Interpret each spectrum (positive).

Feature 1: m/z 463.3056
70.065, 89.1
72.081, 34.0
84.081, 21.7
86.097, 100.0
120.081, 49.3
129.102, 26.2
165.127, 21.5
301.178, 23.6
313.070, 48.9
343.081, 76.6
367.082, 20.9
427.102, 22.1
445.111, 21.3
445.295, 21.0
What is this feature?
Losses from the precursor: H2O to 445.295. Small ions: 165.127 C11H17O+, 129.102 C6H13N2O+, 120.081 C8H10N+, 86.097 C5H12N+, 84.081 C5H10N+, 72.081 C4H10N+, 70.065 C4H8N+. Commonly read as 120.081 (phenylalanine immonium), 86.097 (leucine or isoleucine immonium), 84.081 (lysine or pipecolate immonium), though other structures fit. Eluted at 3.1 min.

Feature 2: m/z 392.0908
57.070, 10.1 [C4H9+]
70.065, 19.9 [C4H8N+]
71.086, 14.3 [C5H11+]
72.081, 6.6 [C4H10N+]
86.096, 28.0 [C5H12N+]
120.081, 10.3 [C8H10N+]
149.023, 100.0 [C8H5O3+]
149.071, 16.4 [C8H9N2O+]
150.027, 14.4
150.055, 6.1 [C8H8NO2+]
167.034, 9.6 [C8H7O4+]
198.076, 18.5 [C9H12NO4+]
328.129, 8.7 [C17H18N3O4+ loss of O2S]
392.090, 14.5 [C17H18N3O6S+ (precursor)]
Best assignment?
Ion formula probably C17H18N3O6S+. Eluted at 3.1 min.

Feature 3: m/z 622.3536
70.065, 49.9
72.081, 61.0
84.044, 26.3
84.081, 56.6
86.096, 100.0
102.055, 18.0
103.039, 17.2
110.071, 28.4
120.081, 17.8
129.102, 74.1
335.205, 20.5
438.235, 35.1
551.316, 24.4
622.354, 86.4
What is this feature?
Small ions: 129.102 C6H13N2O+, 120.081 C8H10N+, 110.071 C5H8N3+, 103.039 C4H7O3+, 102.055 C4H8NO2+, 86.096 C5H12N+, 84.081 C5H10N+, 84.044 C4H6NO+, 72.081 C4H10N+, 70.065 C4H8N+. Commonly read as 120.081 (phenylalanine immonium), 110.071 (histidine immonium), 86.096 (leucine or isoleucine immonium), though other structures fit. Formula candidates: C28H52N3O12+ 0.47. Eluted at 3.1 min.

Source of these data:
Sample origin: Homo sapiens
Instrument: Q Exactive
Preparation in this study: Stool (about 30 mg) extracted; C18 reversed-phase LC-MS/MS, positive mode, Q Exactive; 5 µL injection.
Run details: method: C18 reversed-phase, positive mode, Q Exactive; material: feces; clinical group: inflammatory bowel disease
Study: SEED - Hyperbaric
Accession: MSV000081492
